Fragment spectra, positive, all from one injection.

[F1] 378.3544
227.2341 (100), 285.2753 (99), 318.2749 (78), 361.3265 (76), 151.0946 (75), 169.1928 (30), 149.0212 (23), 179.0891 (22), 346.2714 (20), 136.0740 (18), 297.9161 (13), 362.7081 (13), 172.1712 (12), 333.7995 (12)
Neutral losses: NH3 to 361.3265. By mass alone: 169.1928 C12H25+, 151.0946 C6H15O4+, 149.0212 C8H5O3+, 136.0740 C8H10NO+. tR 11.4 min.

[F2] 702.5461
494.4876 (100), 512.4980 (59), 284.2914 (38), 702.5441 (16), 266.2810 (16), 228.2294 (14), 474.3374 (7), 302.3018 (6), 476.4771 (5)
C39H76NO9+; most likely C39H75NO9 as [M+H]+. No structure assigned. Likely class: Sphingolipids. Confidence 0.84. tR 10.5 min.
Peaks: 228.2294 C14H30NO+; 266.2810 C18H36N+; 284.2914 C18H38NO+; 302.3018 C18H40NO2+; 474.3374 C25H48NO7+; 476.4771 C32H62NO+; 494.4876 C32H64NO2+; 512.4980 C32H66NO3+; 702.5441 C39H76NO9+ (precursor)

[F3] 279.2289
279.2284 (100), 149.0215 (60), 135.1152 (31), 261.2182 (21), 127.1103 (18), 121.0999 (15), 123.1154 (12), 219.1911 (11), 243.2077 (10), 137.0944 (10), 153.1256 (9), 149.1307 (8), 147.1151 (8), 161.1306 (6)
The ion is C18H31O2+. May be an in-source fragment. Confidence 0.99. tR 10.6 min.
Peaks: 121.0999 C9H13+; 123.1154 C9H15+; 127.1103 C8H15O+; 135.1152 C10H15+; 137.0944 C9H13O+; 147.1151 C11H15+; 149.1307 C11H17+; 153.1256 C10H17O+; 161.1306 C12H17+; 243.2077 C18H27+ (2 H2O lost); 261.2182 C18H29O+ (H2O lost); 279.2284 C18H31O2+ (precursor)

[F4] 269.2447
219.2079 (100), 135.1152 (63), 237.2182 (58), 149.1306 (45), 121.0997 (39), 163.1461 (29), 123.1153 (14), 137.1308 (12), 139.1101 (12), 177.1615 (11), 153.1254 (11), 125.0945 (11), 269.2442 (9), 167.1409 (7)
Tentatively the lipid FA 16:1 methyl ester (C17H32O2, [M+H]+). Confidence 0.57. tR 10.5 min.
Peaks: 121.0997 C9H13+; 123.1153 C9H15+; 125.0945 C8H13O+; 135.1152 C10H15+; 137.1308 C10H17+; 139.1101 C9H15O+; 153.1254 C10H17O+; 167.1409 C11H19O+; 219.2079 C16H27+ (CH6O2 lost); 237.2182 C16H29O+ (CH4O lost); 269.2442 C17H33O2+ (precursor)

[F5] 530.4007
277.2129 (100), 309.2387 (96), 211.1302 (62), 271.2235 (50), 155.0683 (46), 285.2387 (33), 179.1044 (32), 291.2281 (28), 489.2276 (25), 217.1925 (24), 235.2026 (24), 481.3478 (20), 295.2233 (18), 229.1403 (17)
Tentative formulas, best first: C29H56NO7+ 0.60. Under C29H56NO7+: peaks explained: 481.3478 C28H49O6+, 309.2387 C19H33O3+, 295.2233 C18H31O3+, 291.2281 C19H31O2+, 285.2387 C17H33O3+, 277.2129 C18H29O2+, 271.2235 C16H31O3+, 235.2026 C16H27O+, 229.1403 C12H21O4+, 217.1925 C16H25+, 211.1302 C12H19O3+, 179.1044 C11H15O2+, 155.0683 C8H11O3+. tR 11.3 min.

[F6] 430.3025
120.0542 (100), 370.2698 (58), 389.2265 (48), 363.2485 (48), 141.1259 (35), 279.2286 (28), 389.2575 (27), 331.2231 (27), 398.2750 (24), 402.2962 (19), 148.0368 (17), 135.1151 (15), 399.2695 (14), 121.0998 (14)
Neutral losses: CH4O to 398.2750. By mass alone: 141.1259 C9H17O+, 135.1151 C10H15+, 121.0998 C9H13+, 120.0542 C6H6N3+. tR 10.4 min.

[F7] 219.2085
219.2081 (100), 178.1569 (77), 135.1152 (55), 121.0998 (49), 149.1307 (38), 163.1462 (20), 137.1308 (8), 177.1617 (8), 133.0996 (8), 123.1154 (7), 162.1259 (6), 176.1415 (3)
The ion is C16H27+. Confidence 0.98. tR 10.2 min.
Peaks: 121.0998 C9H13+ (C7H14 lost); 123.1154 C9H15+ (C7H12 lost); 133.0996 C10H13+ (C6H14 lost); 135.1152 C10H15+ (C6H12 lost); 137.1308 C10H17+ (C6H10 lost); 149.1307 C11H17+ (C5H10 lost); 163.1462 C12H19+ (C4H8 lost); 177.1617 C13H21+ (C3H6 lost); 219.2081 C16H27+ (precursor)

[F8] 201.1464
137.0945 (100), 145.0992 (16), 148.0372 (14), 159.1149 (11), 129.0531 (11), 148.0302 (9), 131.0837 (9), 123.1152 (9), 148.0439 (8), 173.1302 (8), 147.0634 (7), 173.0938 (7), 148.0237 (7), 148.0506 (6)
C11H21O3+; most likely C11H20O3 as [M+H]+. No structure assigned. Confidence 0.86. tR 10.0 min.
Peaks: 123.1152 C9H15+ (C2H6O3 lost); 129.0531 C6H9O3+ (C5H12 lost); 131.0837 C10H11+ (CH10O3 lost); 137.0945 C9H13O+ (C2H8O2 lost)

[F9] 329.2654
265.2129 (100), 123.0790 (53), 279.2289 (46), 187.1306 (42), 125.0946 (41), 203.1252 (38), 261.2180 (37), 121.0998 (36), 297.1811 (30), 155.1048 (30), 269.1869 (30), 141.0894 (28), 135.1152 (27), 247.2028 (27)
C19H37O4+; most likely C19H36O4 as [M+H]+. No structure assigned. Confidence 0.86. tR 10.3 min.
Peaks: 121.0998 C9H13+; 123.0790 C8H11O+; 125.0946 C8H13O+; 135.1152 C10H15+; 141.0894 C8H13O2+; 155.1048 C9H15O2+; 187.1306 C10H19O3+; 203.1252 C10H19O4+; 247.2028 C17H27O+ (C2H10O3 lost); 261.2180 C18H29O+ (CH8O3 lost); 265.2129 C17H29O2+ (C2H8O2 lost); 279.2289 C18H31O2+ (CH6O2 lost)

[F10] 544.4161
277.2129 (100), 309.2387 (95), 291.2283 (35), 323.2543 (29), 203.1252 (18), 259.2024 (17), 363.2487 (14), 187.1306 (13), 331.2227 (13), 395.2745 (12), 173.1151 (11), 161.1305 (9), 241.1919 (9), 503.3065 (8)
C30H58NO7+; most likely C30H54O7 as [M+NH4]+. No structure assigned. Confidence 0.87. tR 11.2 min.
Peaks: 161.1305 C12H17+; 173.1151 C9H17O3+; 187.1306 C10H19O3+; 203.1252 C10H19O4+; 241.1919 C18H25+; 259.2024 C18H27O+; 277.2129 C18H29O2+; 291.2283 C19H31O2+; 309.2387 C19H33O3+; 323.2543 C20H35O3+

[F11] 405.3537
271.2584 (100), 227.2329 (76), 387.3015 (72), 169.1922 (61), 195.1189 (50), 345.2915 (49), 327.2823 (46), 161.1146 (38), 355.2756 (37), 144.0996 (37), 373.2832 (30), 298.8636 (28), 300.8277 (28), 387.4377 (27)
Ion formula probably C23H49O5+. This ion alone may not settle the call. tR 11.3 min.

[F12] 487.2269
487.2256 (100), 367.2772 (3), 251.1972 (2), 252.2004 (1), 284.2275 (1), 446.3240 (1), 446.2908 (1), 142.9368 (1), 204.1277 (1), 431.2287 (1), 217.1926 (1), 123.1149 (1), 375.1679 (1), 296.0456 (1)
By mass alone: 123.1149 C9H15+. tR 11.3 min.

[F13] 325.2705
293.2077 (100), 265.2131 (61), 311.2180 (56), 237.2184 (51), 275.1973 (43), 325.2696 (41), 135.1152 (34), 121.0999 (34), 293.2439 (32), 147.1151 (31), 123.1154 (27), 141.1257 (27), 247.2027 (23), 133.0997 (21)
Ion formula probably C20H37O3+. Confidence 0.52. tR 10.3 min.
Peaks: 121.0999 C9H13+; 123.1154 C9H15+; 133.0997 C10H13+; 135.1152 C10H15+; 141.1257 C9H17O+; 147.1151 C11H15+; 237.2184 C16H29O+ (C4H8O2 lost); 247.2027 C17H27O+ (C3H10O2 lost); 265.2131 C17H29O2+ (C3H8O lost); 293.2439 C19H33O2+ (CH4O lost); 325.2696 C20H37O3+ (precursor)

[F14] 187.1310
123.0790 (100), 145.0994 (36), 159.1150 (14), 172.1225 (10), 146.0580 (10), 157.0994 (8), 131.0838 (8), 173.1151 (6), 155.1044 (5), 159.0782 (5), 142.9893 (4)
C10H19O3+; most likely C10H18O3 as [M+H]+. No structure assigned. Confidence 0.73. tR 10.0 min.
Peaks: 123.0790 C8H11O+ (C2H8O2 lost); 155.1044 C9H15O2+ (CH4O lost); 173.1151 C9H17O3+ (CH2 lost)

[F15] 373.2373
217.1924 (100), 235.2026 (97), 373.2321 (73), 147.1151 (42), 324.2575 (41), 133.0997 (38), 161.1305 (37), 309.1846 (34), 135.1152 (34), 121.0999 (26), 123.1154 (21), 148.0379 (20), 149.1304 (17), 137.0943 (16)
Tentative formulas, best first: C20H37O4S+ 0.30. By mass alone: 161.1305 C12H17+, 149.1304 C11H17+, 147.1151 C11H15+, 137.0943 C9H13O+, 135.1152 C10H15+, 133.0997 C10H13+, 123.1154 C9H15+, 121.0999 C9H13+. tR 10.8 min.

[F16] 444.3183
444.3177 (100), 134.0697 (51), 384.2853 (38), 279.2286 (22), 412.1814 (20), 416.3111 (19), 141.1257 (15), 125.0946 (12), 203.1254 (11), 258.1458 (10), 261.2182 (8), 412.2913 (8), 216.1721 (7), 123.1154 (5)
Neutral losses: CH4O to 412.2913. By mass alone: 141.1257 C9H17O+, 134.0697 C7H8N3+, 125.0946 C8H13O+, 123.1154 C9H15+. tR 10.6 min.

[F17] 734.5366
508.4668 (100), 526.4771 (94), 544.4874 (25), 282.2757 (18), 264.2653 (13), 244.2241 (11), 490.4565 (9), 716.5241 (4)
Unassigned. tR 10.9 min.

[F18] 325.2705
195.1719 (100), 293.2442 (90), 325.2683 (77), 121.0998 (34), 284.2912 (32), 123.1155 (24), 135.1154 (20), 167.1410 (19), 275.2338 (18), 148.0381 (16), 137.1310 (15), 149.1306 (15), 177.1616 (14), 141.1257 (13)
C20H37O3+; most likely C20H36O3 as [M+H]+. No structure assigned. Confidence 0.86. tR 11.0 min.
Peaks: 121.0998 C9H13+; 123.1155 C9H15+; 135.1154 C10H15+; 137.1310 C10H17+; 141.1257 C9H17O+; 149.1306 C11H17+; 167.1410 C11H19O+; 177.1616 C13H21+; 195.1719 C13H23O+; 275.2338 C19H31O+ (CH6O2 lost); 293.2442 C19H33O2+ (CH4O lost); 325.2683 C20H37O3+ (precursor)

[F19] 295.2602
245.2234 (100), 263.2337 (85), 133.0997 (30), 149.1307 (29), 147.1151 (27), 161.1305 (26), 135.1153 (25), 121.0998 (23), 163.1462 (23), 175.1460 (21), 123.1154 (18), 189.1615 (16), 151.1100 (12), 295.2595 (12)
C19H35O2+; most likely C19H34O2 as [M+H]+. No structure assigned. Confidence 0.78. tR 10.4 min.
Peaks: 121.0998 C9H13+; 123.1154 C9H15+; 133.0997 C10H13+; 135.1153 C10H15+; 147.1151 C11H15+; 149.1307 C11H17+; 151.1100 C10H15O+; 161.1305 C12H17+; 163.1462 C12H19+; 245.2234 C18H29+ (CH6O2 lost); 263.2337 C18H31O+ (CH4O lost); 295.2595 C19H35O2+ (precursor)

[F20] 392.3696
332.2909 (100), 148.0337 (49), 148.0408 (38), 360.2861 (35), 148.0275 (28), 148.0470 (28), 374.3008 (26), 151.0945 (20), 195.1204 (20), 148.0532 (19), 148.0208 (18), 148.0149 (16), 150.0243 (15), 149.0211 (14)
By mass alone: 151.0945 C6H15O4+, 149.0211 C8H5O3+. tR 11.2 min.

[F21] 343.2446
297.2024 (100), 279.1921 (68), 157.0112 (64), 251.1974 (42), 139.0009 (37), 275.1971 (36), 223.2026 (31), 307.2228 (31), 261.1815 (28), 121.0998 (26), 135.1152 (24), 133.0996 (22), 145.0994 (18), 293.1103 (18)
C19H35O5+; most likely C19H34O5 as [M+H]+. No structure assigned. Confidence 0.86. tR 10.1 min.
Peaks: 121.0998 C9H13+; 133.0996 C10H13+; 135.1152 C10H15+; 145.0994 C11H13+; 223.2026 C15H27O+; 251.1974 C16H27O2+ (C3H8O3 lost); 261.1815 C17H25O2+ (C2H10O3 lost); 275.1971 C18H27O2+ (CH8O3 lost); 279.1921 C17H27O3+ (C2H8O2 lost); 297.2024 C17H29O4+ (C2H6O lost); 307.2228 C19H31O3+ (2 H2O lost)

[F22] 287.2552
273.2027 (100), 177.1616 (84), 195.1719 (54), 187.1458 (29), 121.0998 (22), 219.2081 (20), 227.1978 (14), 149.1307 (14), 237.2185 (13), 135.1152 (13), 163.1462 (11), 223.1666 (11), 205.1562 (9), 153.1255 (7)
C17H35O3+; most likely C17H34O3 as [M+H]+. No structure assigned. Much of the strong signal is not assigned to this ion. tR 10.2 min.

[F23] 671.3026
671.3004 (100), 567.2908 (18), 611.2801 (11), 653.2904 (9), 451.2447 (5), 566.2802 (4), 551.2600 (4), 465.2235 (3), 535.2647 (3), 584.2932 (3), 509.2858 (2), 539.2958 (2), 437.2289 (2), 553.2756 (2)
Tentative formulas, best first: C35H48N2O9P+ 0.21; C40H44N2NaO6+ 0.10. Neutral losses: H2O to 653.2904, C2H4O2 to 611.2801. tR 10.9 min.

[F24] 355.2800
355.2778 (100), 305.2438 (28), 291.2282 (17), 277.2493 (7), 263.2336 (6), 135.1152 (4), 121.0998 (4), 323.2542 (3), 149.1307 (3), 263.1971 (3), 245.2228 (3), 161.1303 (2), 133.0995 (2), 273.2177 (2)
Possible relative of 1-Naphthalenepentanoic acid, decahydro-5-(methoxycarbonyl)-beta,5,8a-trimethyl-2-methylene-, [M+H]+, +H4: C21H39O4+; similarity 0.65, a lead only. Tentative formulas, best first: C21H39O4+ 0.48. Neutral losses: CH4O to 323.2542. By mass alone: 149.1307 C11H17+, 135.1152 C10H15+, 133.0995 C10H13+, 121.0998 C9H13+. tR 10.6 min.

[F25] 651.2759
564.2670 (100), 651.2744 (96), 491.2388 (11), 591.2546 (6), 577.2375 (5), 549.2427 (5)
Tentative formulas, best first: C24H47N2O18+ 0.12. tR 11.4 min.

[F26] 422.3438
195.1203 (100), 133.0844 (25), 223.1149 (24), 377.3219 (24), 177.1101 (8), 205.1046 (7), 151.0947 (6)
Ion formula probably C22H48NO6+. Confidence 0.62. tR 10.9 min.
Peaks: 151.0947 C6H15O4+; 195.1203 C8H19O5+; 205.1046 C9H17O5+; 223.1149 C9H19O6+; 377.3219 C21H45O5+ (CH3NO lost)

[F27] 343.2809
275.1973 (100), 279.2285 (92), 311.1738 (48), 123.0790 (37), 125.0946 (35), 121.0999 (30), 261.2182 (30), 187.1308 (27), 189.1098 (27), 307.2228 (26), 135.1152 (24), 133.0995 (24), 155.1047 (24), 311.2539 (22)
C20H39O4+; most likely C20H38O4 as [M+H]+. No structure assigned. Confidence 0.94. tR 10.7 min.
Peaks: 121.0999 C9H13+; 123.0790 C8H11O+; 125.0946 C8H13O+; 133.0995 C10H13+; 135.1152 C10H15+; 155.1047 C9H15O2+; 187.1308 C10H19O3+; 189.1098 C9H17O4+; 261.2182 C18H29O+ (C2H10O3 lost); 279.2285 C18H31O2+ (C2H8O2 lost); 311.2539 C19H35O3+ (CH4O lost)

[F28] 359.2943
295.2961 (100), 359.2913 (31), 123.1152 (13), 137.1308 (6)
By mass alone: 137.1308 C10H17+, 123.1152 C9H15+. tR 11.1 min.

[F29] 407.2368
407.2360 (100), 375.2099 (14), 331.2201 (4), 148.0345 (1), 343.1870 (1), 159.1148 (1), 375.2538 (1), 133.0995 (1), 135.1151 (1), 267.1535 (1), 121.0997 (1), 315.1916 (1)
C21H36NaO6+; most likely C21H36O6 as [M+Na]+. No structure assigned. Confidence 0.76. tR 10.1 min.
Peaks: 121.0997 C9H13+; 133.0995 C10H13+; 135.1151 C10H15+; 159.1148 C12H15+; 267.1535 C13H24NaO4+; 315.1916 C20H27O3+ (CH9NaO3 lost); 331.2201 C19H32NaO3+ (C2H4O3 lost); 375.2099 C20H32NaO5+ (CH4O lost); 407.2360 C21H36NaO6+ (precursor)

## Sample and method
Mass spectrometer: Orbitrap Fusion
Preparation in this study: Positive mode LC-MS/MS on an Orbitrap Fusion; MS2 acquisition.
Method: positive mode, MS2, Orbitrap Fusion
Data set: DOM Interlab-LCMS 2021 - lab20
